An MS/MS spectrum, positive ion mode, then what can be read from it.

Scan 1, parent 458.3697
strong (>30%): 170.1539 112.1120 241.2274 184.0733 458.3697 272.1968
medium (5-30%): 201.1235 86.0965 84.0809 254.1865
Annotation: Low-mass fragments fit 112.1120 C7H14N+, 86.0965 C5H12N+, 84.0809 C5H10N+. Formula: undetermined. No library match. It comes off at 2.2 min.

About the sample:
Organism: Tunicata
Instrument: 6545 Q-TOF LC/MS
Preparation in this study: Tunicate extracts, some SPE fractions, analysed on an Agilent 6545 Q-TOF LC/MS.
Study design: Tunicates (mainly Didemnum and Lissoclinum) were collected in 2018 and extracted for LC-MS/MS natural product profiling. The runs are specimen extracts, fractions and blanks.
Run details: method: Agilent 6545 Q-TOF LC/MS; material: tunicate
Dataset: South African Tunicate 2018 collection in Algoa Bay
